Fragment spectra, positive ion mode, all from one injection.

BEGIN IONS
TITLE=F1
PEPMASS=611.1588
283.077 8
299.055 47 C16H11O6+
300.064 10
300.154 8
311.182 9
327.145 10
329.065 100 C17H13O7+
329.190 15
330.072 17 C17H14O7+•
353.064 49 C19H13O7+
354.066 11
365.074 10
367.088 10 C13H19O12+
372.080 9
377.070 16 C14H17O12+
395.072 46
396.077 10
413.084 28
414.090 17
461.106 70 C22H21O11+
462.115 16 C22H22O11+•
491.114 41
492.112 15 C19H24O15+•
493.123 8
515.115 33
545.128 14 C26H25O13+ loss of CH6O3
557.125 26
575.137 21 C27H27O14+ loss of 2 H2O
END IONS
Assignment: Ion formula C27H31O16+; adduct and structure open. This scan alone may not settle the call. (p = 0.97). It comes off at 170 s.

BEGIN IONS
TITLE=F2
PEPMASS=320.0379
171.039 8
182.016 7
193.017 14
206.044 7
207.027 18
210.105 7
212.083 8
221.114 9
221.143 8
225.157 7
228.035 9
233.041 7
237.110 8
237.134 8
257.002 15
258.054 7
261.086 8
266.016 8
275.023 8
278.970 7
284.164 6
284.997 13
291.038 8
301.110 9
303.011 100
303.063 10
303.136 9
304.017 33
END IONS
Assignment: Ion formula probably C14H10NO8+. This scan alone may not settle the call. It comes off at 193 s.

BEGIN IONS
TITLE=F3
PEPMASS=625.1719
231.102 5 C14H15O3+
317.063 100 C14H14NaO7+
318.065 24
347.155 5 C12H27O11+
354.109 4
355.167 9
383.197 4
397.021 4 C10H14NaO15+
484.156 6
622.024 11
623.018 6
END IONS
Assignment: Ion formula probably C26H34NaO16+. (p = 0.57). It comes off at 209 s.

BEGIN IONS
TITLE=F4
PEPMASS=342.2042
179.081 8
181.068 7
182.071 4
197.095 15 C14H13O+
225.090 100 C15H13O2+
226.095 19
227.097 5
END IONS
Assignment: Ion formula probably C21H28NO3+. This scan alone may not settle the call. (p = 0.89). It comes off at 218 s.

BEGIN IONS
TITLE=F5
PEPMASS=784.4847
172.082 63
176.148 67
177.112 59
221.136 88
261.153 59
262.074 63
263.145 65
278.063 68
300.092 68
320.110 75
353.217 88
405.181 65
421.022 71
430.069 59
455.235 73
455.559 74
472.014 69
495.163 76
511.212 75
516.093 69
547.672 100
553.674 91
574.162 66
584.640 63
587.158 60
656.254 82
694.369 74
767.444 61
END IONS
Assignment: Ion formula probably C34H74NO18+. This scan alone may not settle the call. It comes off at 219 s.

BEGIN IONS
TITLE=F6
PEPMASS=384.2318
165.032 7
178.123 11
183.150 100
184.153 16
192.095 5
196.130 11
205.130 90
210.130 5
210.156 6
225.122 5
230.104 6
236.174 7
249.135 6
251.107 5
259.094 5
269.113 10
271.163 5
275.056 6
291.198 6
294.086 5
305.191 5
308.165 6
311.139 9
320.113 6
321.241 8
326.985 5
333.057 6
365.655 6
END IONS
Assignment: Ion formula probably C19H34N3O3S+. Much of the strong signal is not assigned to this ion. It comes off at 219 s.

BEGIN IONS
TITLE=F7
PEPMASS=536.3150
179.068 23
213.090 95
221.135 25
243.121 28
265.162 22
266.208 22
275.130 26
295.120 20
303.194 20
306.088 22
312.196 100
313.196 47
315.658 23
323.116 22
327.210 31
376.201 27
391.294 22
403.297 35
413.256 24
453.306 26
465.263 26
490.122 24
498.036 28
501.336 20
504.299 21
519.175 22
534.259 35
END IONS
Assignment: Candidate ion formulas, none certain: C28H46N3O5S+ (score 0.19, explains 77%). It comes off at 237 s.

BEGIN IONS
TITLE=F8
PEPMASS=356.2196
163.057 8
169.100 10
172.112 7 C12H14N+
176.087 7
179.088 7
179.110 8
183.079 6
197.095 58
198.104 19 C14H14O+•
199.105 8
210.063 8
217.067 13
219.114 6
223.106 6
224.057 6
225.091 100 C15H13O2+
226.089 10
227.093 7
229.067 7
235.059 7
245.150 8
265.028 8
267.139 6 C18H19O2+ loss of C4H11NO
283.098 8
290.084 7
296.163 7 C19H22NO2+ loss of C3H8O
324.192 22
325.198 9
END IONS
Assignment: Ion formula probably C22H30NO3+. This scan alone may not settle the call. (p = 0.76). It comes off at 252 s.

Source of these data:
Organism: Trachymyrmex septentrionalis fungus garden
Mass spectrometer: maXis
Extract: dichloromethane/methanol
Material: fungus garden
Method: C18 reversed phase, ESI, maXis Q-TOF
Study: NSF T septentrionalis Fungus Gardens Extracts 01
